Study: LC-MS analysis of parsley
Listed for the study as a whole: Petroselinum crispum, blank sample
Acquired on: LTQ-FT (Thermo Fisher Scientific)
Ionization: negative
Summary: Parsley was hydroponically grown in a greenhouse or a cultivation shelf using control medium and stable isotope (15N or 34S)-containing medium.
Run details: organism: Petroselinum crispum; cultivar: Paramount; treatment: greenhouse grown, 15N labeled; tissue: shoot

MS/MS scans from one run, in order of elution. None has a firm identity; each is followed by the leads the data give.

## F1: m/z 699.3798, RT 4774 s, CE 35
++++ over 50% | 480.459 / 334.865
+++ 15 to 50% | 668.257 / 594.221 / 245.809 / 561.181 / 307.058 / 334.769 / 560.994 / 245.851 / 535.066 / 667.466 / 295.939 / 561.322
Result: Best ion formula, uncertain: C32H59O16-. Another ion of the same compound would help confirm this. Much of the strong signal is not assigned to this ion.

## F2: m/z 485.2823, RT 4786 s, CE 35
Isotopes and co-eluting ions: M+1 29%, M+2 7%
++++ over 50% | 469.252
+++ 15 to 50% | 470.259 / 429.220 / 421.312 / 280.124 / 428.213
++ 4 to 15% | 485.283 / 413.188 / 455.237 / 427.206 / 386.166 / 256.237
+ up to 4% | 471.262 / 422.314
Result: Mass differences fit C4H8 to 429.220. Tentative formulas, best first: C29H42O4P- (score 0.42, explains 79%).

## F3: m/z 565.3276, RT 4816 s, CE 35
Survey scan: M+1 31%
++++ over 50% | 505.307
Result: Mass differences fit C2H4O2 to 505.307. Best ion formula, uncertain: C33H45N2O6-.

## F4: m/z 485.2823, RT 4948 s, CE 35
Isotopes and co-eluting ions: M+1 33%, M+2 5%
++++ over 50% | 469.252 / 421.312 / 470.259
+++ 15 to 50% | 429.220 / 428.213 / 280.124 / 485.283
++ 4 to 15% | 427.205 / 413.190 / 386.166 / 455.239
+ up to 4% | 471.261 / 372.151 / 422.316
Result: Mass differences fit C4H8 to 429.220. Assigned ions: 469.252 C28H38O4P-, 429.220 C25H34O4P-, 427.205 C25H32O4P-. Best ion formula, uncertain: C29H42O4P-.
Ranked candidates for C29H43O4P [M-H]-: CC(C)(C)c1cc2c(c(C(C)(C)C)c1)OP(=O)(O)Oc1c(cc(C(C)(C)C)cc1C(C)(C)C)C2: 0.17; CC(C)(C)c1cc(C(c2cc(C(C)(C)C)c(O)c(C(C)(C)C)c2)=[P+]([O-])O)cc(C(C)(C)C)c1O (in silico): 0.04; CC(C)(C)c1cc(C(C)(C)C)c2cc1Cc1cc(c(C(C)(C)C)cc1C(C)(C)C)OP(=O)(O)O2: 0.04; CC(C)(C)c1c2ccc(c1C(C)(C)C)OP(=O)(O)Oc1ccc(c(C(C)(C)C)c1C(C)(C)C)C2: 0.03; not listed: 0.72

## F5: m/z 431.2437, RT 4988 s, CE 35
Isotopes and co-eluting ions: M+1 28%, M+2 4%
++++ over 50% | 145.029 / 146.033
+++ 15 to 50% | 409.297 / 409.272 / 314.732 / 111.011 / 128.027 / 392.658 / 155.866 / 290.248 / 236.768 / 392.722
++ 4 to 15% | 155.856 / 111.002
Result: Best ion formula, uncertain: C25H35O6-. Another ion of the same compound would help confirm this. Much of the strong signal is not assigned to this ion.

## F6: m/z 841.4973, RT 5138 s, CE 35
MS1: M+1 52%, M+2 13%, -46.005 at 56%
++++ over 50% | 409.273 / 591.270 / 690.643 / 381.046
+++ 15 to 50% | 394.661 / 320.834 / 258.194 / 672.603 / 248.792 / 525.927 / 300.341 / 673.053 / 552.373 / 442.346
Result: Best ion formula, uncertain: C44H73O15-. Another ion of the same compound would help confirm this. Much of the strong signal is not assigned to this ion.

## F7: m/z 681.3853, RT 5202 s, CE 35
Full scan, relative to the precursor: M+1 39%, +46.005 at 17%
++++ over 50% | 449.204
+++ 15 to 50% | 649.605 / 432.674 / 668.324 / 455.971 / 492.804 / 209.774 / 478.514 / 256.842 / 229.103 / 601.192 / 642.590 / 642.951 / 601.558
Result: Tentative formulas, best first: C36H57O12- (score 0.17, explains 19%).

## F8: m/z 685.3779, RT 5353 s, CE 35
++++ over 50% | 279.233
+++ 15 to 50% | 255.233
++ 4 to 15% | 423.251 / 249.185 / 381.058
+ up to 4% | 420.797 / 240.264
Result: Not annotated. The spectrum may be mixed.

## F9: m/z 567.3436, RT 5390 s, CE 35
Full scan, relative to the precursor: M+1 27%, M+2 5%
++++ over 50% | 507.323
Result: Mass differences fit C2H4O2 to 507.323. Best ion formula, uncertain: C33H47N2O6-.

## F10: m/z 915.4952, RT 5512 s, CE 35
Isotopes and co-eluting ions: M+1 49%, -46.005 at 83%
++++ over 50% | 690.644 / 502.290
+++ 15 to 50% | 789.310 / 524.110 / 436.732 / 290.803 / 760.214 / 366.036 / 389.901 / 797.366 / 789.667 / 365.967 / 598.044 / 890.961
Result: Best ion formula, uncertain: C46H75O18-. A better scan would help confirm this. Much of the strong signal is not assigned to this ion.

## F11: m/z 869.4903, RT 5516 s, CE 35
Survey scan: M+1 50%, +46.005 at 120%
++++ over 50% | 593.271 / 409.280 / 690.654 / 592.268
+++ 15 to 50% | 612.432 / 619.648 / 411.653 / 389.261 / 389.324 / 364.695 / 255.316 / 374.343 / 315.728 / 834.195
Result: Best ion formula, uncertain: C45H73O16-. Another ion of the same compound would help confirm this. Much of the strong signal is not assigned to this ion.

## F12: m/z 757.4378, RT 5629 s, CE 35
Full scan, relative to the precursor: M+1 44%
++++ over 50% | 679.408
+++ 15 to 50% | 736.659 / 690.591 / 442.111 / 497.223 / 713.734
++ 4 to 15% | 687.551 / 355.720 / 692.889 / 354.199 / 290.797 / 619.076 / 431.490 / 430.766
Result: Main product ions: 679.408 C37H59O11-, 497.223 C21H37O13-. Best ion formula, uncertain: C39H65O14-. Much of the strong signal is not assigned to this ion.

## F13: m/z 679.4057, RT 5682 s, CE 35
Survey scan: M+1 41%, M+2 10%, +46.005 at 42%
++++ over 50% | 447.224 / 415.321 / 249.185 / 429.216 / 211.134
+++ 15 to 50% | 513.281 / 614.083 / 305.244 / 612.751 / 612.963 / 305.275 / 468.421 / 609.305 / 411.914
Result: Main product ions: 447.224 C21H35O10-, 415.321 C27H43O3-, 249.185 C16H25O2-, 211.134 C12H19O3-. Best ion formula, uncertain: C37H59O11-. Much of the strong signal is not assigned to this ion.

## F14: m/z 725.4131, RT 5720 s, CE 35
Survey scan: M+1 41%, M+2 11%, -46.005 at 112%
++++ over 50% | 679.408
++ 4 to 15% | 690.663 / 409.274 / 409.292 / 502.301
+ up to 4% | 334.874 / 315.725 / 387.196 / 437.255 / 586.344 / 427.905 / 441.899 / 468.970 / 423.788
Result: Mass differences fit CH2O2 to 679.408. Tentative formulas, best first: C39H57N4O9- (score 0.14, explains 51%).

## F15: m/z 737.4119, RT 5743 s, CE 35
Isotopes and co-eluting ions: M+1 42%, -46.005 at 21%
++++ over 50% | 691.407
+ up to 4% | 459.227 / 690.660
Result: Mass differences fit CH2O2 to 691.407. Best ion formula, uncertain: C39H61O13-.

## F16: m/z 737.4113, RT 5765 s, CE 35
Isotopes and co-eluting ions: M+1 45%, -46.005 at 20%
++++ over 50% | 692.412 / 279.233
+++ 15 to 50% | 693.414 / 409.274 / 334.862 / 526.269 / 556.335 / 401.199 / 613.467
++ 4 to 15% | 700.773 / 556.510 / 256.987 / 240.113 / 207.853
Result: Best ion formula, uncertain: C39H61O13-. Another ion of the same compound would help confirm this.

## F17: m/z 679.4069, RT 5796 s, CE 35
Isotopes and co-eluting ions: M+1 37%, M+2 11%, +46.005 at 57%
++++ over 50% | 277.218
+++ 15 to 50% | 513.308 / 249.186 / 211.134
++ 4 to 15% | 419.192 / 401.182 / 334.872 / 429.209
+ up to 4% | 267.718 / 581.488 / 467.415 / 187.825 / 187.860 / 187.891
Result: Best ion formula, uncertain: C37H59O11-. Another ion of the same compound would help confirm this.

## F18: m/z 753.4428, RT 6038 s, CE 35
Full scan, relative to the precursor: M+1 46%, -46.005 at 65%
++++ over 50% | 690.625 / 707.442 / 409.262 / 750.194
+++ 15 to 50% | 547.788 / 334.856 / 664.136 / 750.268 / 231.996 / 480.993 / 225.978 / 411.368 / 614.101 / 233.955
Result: Best ion formula, uncertain: C40H65O13-. A better scan would help confirm this. Much of the strong signal is not assigned to this ion.

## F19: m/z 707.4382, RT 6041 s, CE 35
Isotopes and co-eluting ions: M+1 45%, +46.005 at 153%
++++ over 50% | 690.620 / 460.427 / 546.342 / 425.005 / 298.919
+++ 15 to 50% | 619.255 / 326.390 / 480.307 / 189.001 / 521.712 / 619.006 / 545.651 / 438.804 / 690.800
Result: Best ion formula, uncertain: C39H63O11-. Another ion of the same compound would help confirm this. Much of the strong signal is not assigned to this ion.

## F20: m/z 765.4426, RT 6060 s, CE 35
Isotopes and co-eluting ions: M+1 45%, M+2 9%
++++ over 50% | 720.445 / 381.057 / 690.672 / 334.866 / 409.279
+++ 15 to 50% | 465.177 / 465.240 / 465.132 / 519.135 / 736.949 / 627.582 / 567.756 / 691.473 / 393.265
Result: Fragments: 465.177 C23H29O10-, 409.279 C20H41O8-, 393.265 C23H37O5-. Best ion formula, uncertain: C41H65O13-. Much of the strong signal is not assigned to this ion.
